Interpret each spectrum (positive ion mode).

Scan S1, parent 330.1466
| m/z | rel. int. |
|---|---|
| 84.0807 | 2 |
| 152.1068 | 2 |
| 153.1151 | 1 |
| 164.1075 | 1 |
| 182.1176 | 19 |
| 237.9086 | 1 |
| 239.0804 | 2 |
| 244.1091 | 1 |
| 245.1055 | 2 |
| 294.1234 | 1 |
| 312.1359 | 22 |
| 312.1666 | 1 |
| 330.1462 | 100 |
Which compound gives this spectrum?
Best ion formula, uncertain: C17H25KNO3+. Another ion of the same compound would help confirm this. (p = 0.64). Elutes at 237 s.
Fragment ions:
  84.0807: C5H10N+
  152.1068: C9H14NO+
  164.1075: C10H14NO+
  182.1176: C10H16NO2+
  244.1091: C13H19KNO+
  312.1359: C17H23KNO2+
  330.1462: precursor

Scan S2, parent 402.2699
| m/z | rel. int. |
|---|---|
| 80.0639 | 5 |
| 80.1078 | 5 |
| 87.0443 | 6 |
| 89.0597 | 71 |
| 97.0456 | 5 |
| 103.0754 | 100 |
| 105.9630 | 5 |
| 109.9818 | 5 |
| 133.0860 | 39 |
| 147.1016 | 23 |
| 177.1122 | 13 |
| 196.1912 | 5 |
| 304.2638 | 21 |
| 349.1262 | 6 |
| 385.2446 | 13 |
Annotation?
Likely COCCOCCOCCOCCOCCOCCOCCOCCO (C17H36O9, [M+NH4]+). Class: Organooxygen compounds. (p = 0.75). Elutes at 255 s.
Fragment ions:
  87.0443: C4H7O2+
  89.0597: C4H9O2+
  103.0754: C5H11O2+
  133.0860: C6H13O3+
  147.1016: C7H15O3+
  177.1122: C8H17O4+
  385.2446: C17H37O9+
Structure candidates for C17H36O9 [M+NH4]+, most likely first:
  COCCOCCOCCOCCOCCOCCOCCOCCO: 0.75
  not listed: 0.25

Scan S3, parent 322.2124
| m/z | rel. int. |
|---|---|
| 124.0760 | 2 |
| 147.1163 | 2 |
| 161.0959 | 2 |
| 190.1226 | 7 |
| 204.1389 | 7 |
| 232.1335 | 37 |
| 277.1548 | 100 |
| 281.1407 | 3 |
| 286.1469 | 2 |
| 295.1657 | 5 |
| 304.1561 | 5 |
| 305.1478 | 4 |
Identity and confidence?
Ranked ion formulas (unconfirmed): C17H28N3O3+ (score 0.69, explains 73%). Top candidate: [M+H]+ of C17H27N3O3. Under C17H28N3O3+: peaks explained: 277.1548 C15H21N2O3+, 232.1335 C14H18NO2+, 204.1389 C13H18NO+, 190.1226 C12H16NO+. Mass differences fit C2H7N to 277.1548. Elutes at 263 s.

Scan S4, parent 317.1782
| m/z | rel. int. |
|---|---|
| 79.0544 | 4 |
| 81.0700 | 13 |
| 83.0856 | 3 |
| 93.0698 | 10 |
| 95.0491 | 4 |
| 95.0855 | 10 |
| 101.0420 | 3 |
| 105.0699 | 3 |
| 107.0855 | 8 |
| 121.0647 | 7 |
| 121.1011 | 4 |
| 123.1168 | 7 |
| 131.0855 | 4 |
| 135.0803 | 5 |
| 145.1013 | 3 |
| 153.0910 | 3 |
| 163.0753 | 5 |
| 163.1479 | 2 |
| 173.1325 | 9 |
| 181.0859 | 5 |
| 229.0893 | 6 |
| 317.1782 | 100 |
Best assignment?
Ranked ion formulas (unconfirmed): C16H29O4S+ (score 0.50, explains 100%). Small ions: 173.1325 C13H17+, 163.1479 C12H19+, 145.1013 C11H13+, 131.0855 C10H11+, 123.1168 C9H15+, 121.1011 C9H13+, 107.0855 C8H11+, 105.0699 C8H9+, 95.0855 C7H11+, 95.0491 C6H7O+, 93.0698 C7H9+, 83.0856 C6H11+, 81.0700 C6H9+, 79.0544 C6H7+. Elutes at 267 s.

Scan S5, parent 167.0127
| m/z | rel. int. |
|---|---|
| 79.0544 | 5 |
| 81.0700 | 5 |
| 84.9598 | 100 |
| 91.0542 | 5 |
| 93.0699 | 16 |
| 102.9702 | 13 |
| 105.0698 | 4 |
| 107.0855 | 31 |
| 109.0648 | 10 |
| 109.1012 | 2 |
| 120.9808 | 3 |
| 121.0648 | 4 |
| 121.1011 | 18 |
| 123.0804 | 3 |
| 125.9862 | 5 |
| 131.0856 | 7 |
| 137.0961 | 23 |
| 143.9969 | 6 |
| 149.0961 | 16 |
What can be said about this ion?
Reads as inorganic or metal-containing ion. A better scan would help confirm this. (p = 0.78). Elutes at 272 s.

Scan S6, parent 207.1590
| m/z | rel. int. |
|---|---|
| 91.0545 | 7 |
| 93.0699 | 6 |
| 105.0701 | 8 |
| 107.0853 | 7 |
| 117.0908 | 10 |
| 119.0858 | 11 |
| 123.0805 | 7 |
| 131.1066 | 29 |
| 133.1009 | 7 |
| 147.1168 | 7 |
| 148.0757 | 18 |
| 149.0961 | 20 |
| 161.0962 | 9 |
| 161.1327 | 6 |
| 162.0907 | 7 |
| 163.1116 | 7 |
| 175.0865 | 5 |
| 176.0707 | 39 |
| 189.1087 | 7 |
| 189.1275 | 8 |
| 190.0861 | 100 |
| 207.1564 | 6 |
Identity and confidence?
Best ion formula, uncertain: C10H23O4+. Much of the strong signal is not assigned to this ion. Elutes at 272 s.

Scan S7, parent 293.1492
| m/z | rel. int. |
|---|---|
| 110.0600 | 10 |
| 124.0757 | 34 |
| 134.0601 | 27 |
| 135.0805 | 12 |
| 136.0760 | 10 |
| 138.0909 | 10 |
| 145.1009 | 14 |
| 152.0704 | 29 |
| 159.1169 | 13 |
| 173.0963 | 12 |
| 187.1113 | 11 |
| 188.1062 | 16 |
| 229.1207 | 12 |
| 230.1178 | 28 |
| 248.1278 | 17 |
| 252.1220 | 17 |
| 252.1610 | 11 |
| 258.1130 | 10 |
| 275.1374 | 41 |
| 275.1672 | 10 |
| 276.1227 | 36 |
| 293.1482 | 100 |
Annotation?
Ion formula C15H21N2O4+; adduct and structure open. A better scan would help confirm this. (p = 0.95). Elutes at 275 s.
Fragment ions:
  110.0600: C6H8NO+
  124.0757: C7H10NO+
  134.0601: C8H8NO+
  135.0805: C9H11O+
  136.0760: C8H10NO+
  138.0909: C8H12NO+
  145.1009: C11H13+
  152.0704: C8H10NO2+
  159.1169: C12H15+
  173.0963: C12H13O+
  187.1113: C13H15O+
  188.1062: C12H14NO+
  230.1178: C14H16NO2+
  248.1278: C14H18NO3+
  258.1130: C15H16NO3+
  276.1227: C15H18NO4+
  293.1482: precursor

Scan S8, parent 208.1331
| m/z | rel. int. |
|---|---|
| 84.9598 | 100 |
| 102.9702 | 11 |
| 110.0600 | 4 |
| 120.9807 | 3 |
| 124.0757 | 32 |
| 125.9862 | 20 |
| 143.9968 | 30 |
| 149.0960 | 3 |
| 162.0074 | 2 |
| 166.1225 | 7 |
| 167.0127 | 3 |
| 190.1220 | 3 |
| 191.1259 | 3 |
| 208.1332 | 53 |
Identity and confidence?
Best ion formula, uncertain: C12H18NO2+. Much of the strong signal is not assigned to this ion. Elutes at 277 s.

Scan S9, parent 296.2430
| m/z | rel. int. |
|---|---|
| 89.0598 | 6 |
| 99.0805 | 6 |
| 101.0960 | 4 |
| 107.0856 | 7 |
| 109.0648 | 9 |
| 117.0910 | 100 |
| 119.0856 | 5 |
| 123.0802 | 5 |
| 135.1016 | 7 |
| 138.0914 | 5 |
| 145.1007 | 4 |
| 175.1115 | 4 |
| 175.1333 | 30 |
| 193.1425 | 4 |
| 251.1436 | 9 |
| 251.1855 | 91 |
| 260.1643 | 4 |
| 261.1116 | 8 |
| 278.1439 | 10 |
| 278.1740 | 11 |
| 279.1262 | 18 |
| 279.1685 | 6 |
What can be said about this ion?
[M+NH4]+ of C14H30O5; best candidate, uncertain: CCOCC(C)OCC(C)OCC(C)OCC(C)O. Class: Organooxygen compounds. (p = 0.57). Elutes at 278 s.
Fragment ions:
  89.0598: C4H9O2+
  99.0805: C6H11O+
  101.0960: C6H13O+
  107.0856: C8H11+
  109.0648: C7H9O+
  117.0910: C6H13O2+
  119.0856: C9H11+
  123.0802: C8H11O+
  135.1016: C6H15O3+
  145.1007: C11H13+
  193.1425: C9H21O4+
  251.1855: C12H27O5+
Structure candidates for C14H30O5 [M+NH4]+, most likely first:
  CCOCC(C)OCC(C)OCC(C)OCC(C)O: 0.57
  2-[2-[2-(2-ethoxypropoxy)propoxy]propoxy]propan-1-ol, CCOC(C)COC(C)COC(C)COC(C)CO: 0.06
  not listed: 0.37

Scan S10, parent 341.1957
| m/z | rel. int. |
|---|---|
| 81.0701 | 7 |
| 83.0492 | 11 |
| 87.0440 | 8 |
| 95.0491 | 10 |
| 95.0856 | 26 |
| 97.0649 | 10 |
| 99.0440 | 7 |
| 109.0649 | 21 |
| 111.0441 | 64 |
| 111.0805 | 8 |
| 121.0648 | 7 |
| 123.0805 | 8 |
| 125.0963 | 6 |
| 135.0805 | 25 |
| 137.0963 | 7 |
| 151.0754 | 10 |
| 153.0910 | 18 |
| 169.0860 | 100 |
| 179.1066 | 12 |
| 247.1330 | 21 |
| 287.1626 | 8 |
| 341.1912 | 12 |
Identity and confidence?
Likely formula C18H28O6 ([M+H]+, ion C18H29O6+). (p = 0.82). Elutes at 282 s.
Fragment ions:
  81.0701: C6H9+
  83.0492: C5H7O+
  87.0440: C4H7O2+
  95.0491: C6H7O+
  95.0856: C7H11+
  97.0649: C6H9O+
  99.0440: C5H7O2+
  109.0649: C7H9O+
  111.0441: C6H7O2+
  111.0805: C7H11O+
  121.0648: C8H9O+
  123.0805: C8H11O+
  125.0963: C8H13O+
  135.0805: C9H11O+
  137.0963: C9H13O+
  151.0754: C9H11O2+
  153.0910: C9H13O2+
  169.0860: C9H13O3+
  179.1066: C11H15O2+
  247.1330: C15H19O3+

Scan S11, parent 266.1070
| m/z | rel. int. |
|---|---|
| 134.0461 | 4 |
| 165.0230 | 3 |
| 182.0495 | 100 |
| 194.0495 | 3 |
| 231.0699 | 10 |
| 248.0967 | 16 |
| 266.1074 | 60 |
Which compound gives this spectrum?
Likely CSc1nc(NCC=C(C)CO)c2[nH]cnc2n1 (C11H15N5OS, [M+H]+). Class: Imidazopyrimidines. (p = 0.80). Elutes at 283 s.
Fragment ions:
  134.0461: C5H4N5+
  182.0495: C6H8N5S+
  231.0699: C11H11N4S+
  248.0967: C11H14N5S+
  266.1074: precursor
Structure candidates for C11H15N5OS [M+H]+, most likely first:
  CSc1nc(NCC=C(C)CO)c2[nH]cnc2n1: 0.80
  not listed: 0.20

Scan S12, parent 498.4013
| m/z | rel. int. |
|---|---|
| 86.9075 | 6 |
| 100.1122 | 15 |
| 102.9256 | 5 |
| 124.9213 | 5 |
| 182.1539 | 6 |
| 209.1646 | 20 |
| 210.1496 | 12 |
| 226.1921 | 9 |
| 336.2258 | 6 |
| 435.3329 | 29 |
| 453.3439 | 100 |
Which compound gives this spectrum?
Mass differences fit C2H7N to 453.3439. Small ions: 100.1122 C6H14N+. Elutes at 284 s.

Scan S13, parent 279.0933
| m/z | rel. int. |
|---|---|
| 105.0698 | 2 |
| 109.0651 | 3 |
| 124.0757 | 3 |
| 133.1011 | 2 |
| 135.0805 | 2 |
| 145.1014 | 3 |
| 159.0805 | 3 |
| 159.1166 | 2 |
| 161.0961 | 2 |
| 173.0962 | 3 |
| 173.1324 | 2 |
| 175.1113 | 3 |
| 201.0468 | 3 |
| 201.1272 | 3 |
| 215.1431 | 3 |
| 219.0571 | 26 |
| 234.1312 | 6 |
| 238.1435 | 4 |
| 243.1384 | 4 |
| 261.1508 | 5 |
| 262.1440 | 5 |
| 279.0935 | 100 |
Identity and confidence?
Best ion formula, uncertain: C18H16OP+. A better scan would help confirm this. Elutes at 287 s.

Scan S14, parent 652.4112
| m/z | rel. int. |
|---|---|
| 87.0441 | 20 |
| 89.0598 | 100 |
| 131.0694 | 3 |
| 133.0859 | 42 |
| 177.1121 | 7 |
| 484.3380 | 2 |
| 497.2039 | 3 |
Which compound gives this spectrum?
Likely HO-PEG14-OH, OCCOCCOCCOCCOCCOCCOCCOCCOCCOCCOCCOCCOCCOCCO (C28H58O15, [M+NH4]+). Class: Organooxygen compounds. (p = 0.86). Elutes at 287 s.
Fragment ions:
  87.0441: C4H7O2+
  89.0598: C4H9O2+
  133.0859: C6H13O3+
  177.1121: C8H17O4+
Structure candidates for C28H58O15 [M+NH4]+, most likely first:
  HO-PEG14-OH, OCCOCCOCCOCCOCCOCCOCCOCCOCCOCCOCCOCCOCCOCCO: 0.86
  not listed: 0.14

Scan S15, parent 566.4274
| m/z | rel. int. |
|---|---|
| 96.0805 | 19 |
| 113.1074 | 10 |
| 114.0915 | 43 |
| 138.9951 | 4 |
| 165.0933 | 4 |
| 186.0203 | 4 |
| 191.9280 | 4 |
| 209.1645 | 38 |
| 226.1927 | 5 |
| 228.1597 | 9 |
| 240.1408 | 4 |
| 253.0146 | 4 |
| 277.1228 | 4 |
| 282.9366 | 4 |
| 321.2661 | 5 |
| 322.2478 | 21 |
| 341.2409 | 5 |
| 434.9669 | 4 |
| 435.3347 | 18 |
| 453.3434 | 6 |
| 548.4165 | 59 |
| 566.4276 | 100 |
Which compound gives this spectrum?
[M+H]+ of C30H55N5O5; best candidate, uncertain: O=C1CCCCCNC(=O)CCCCCNC(=O)CCCCCNC(=O)CCCCCNC(=O)CCCCCN1. (p = 0.56). Elutes at 294 s.
Fragment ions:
  96.0805: C6H10N+
  113.1074: C6H13N2+
  114.0915: C6H12NO+
  209.1645: C12H21N2O+
  228.1597: C12H22NO3+
  277.1228: C19H17O2+
  322.2478: C18H32N3O2+
  453.3434: C24H45N4O4+
  548.4165: C30H54N5O4+
  566.4276: precursor
Structure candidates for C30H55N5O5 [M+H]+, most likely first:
  O=C1CCCCCNC(=O)CCCCCNC(=O)CCCCCNC(=O)CCCCCNC(=O)CCCCCN1: 0.56
  not listed: 0.44

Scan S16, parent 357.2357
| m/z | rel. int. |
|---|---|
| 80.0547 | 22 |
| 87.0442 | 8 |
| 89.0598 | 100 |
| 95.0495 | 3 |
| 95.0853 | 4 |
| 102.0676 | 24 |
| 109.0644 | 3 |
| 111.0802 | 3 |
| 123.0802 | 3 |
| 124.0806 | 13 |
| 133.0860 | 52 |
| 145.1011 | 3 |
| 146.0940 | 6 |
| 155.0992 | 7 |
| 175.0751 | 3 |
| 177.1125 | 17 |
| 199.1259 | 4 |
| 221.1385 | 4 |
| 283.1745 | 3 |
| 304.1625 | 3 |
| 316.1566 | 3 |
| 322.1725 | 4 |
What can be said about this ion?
Small ions: 133.0860 C6H13O3+, 89.0598 C4H9O2+, 87.0442 C4H7O2+. Possible markers: 133.0860 (polyethylene glycol unit), 89.0598 (polyethylene glycol unit). Elutes at 295 s.

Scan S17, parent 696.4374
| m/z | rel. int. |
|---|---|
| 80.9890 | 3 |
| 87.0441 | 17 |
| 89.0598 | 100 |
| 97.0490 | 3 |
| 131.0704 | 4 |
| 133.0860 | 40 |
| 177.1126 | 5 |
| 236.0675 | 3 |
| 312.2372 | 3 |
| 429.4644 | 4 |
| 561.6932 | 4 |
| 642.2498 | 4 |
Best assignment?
Likely HO-PEG15-OH, OCCOCCOCCOCCOCCOCCOCCOCCOCCOCCOCCOCCOCCOCCOCCO (C30H62O16, [M+NH4]+). Class: Organooxygen compounds. (p = 0.88). Elutes at 295 s.
Fragment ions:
  87.0441: C4H7O2+
  89.0598: C4H9O2+
  133.0860: C6H13O3+
  177.1126: C8H17O4+
Structure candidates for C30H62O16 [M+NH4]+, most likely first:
  HO-PEG15-OH, OCCOCCOCCOCCOCCOCCOCCOCCOCCOCCOCCOCCOCCOCCOCCO: 0.88
  not listed: 0.12

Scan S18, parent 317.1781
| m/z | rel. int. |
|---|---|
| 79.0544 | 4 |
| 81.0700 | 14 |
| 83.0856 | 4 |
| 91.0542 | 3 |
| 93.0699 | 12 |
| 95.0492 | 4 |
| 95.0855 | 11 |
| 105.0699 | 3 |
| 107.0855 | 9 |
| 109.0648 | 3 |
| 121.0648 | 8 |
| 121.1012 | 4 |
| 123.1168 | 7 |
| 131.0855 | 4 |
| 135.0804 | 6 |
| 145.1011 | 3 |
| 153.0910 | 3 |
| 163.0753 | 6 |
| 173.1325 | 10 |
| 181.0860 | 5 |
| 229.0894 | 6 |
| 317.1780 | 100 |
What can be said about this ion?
Ranked ion formulas (unconfirmed): C16H29O4S+ (score 0.50, explains 100%). Top candidate: [M+H]+ of C16H28O4S. Under C16H29O4S+: fragments: 229.0894 C11H17O3S+, 181.0860 C10H13O3+, 173.1325 C13H17+, 163.0753 C10H11O2+, 153.0910 C9H13O2+, 145.1011 C11H13+, 135.0804 C9H11O+, 131.0855 C10H11+, 123.1168 C9H15+, 121.1012 C9H13+, 121.0648 C8H9O+, 109.0648 C7H9O+, 107.0855 C8H11+, 105.0699 C8H9+, 95.0855 C7H11+, 95.0492 C6H7O+, 93.0699 C7H9+, 91.0542 C7H7+, 83.0856 C6H11+, 81.0700 C6H9+, 79.0544 C6H7+. Elutes at 295 s.

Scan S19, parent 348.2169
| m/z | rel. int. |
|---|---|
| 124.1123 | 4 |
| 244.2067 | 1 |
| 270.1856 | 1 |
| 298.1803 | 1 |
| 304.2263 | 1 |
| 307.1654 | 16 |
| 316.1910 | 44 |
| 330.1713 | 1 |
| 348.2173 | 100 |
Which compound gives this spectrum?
Likely formula C20H29NO4 ([M+H]+, ion C20H30NO4+). (p = 0.83). Elutes at 296 s.
Fragment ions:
  124.1123: C8H14N+
  316.1910: C19H26NO3+
  348.2173: precursor

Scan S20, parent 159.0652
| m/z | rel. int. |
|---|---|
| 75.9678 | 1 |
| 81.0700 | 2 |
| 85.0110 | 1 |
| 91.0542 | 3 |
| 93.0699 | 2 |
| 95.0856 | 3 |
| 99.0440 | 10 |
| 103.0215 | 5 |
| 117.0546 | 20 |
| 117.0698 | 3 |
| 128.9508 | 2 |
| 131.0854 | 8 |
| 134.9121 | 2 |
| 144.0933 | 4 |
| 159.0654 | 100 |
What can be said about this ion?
Likely formula C7H10O4 ([M+H]+, ion C7H11O4+). (p = 0.85). Elutes at 300 s.
Fragment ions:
  81.0700: C6H9+
  99.0440: C5H7O2+
  117.0546: C5H9O3+
  159.0654: precursor

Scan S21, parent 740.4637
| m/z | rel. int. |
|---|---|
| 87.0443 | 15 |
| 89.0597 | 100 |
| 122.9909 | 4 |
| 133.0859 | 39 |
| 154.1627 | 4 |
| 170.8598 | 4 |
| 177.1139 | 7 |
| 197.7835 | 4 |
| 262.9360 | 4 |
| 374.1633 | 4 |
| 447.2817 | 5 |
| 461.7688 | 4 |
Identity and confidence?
Likely HO-PEG16-OH, OCCOCCOCCOCCOCCOCCOCCOCCOCCOCCOCCOCCOCCOCCOCCOCCO (C32H66O17, [M+NH4]+). Class: Organooxygen compounds. (p = 0.82). Elutes at 302 s.
Fragment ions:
  87.0443: C4H7O2+
  89.0597: C4H9O2+
  133.0859: C6H13O3+
Structure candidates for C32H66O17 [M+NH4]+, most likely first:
  HO-PEG16-OH, OCCOCCOCCOCCOCCOCCOCCOCCOCCOCCOCCOCCOCCOCCOCCOCCO: 0.82
  not listed: 0.18

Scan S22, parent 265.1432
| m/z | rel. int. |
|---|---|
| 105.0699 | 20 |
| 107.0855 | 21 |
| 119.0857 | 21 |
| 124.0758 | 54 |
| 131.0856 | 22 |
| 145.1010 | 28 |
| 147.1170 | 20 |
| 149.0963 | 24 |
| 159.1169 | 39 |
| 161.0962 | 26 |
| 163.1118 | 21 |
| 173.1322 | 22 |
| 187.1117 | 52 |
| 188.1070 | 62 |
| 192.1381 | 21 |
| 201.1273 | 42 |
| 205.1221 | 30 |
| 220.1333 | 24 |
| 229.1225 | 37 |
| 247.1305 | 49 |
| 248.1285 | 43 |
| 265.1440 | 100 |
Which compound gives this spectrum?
Likely formula C15H20O4 ([M+H]+, ion C15H21O4+). (p = 0.78). Elutes at 308 s.
Fragment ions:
  105.0699: C8H9+
  107.0855: C8H11+
  119.0857: C9H11+
  131.0856: C10H11+
  145.1010: C11H13+
  147.1170: C11H15+
  149.0963: C10H13O+
  159.1169: C12H15+
  161.0962: C11H13O+
  163.1118: C11H15O+
  173.1322: C13H17+
  187.1117: C13H15O+
  201.1273: C14H17O+
  205.1221: C13H17O2+
  229.1225: C15H17O2+
  265.1440: precursor

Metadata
Source given for the study: environmental samples
Instrument: Q Exactive
Material: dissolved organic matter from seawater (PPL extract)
Extract: solid phase extraction (PPL), methanol
Setting: oxycline
Method: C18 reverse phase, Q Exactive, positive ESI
Dataset: Lab ETNP 2017 and 2018
Tags: DOM, marine metabolomes
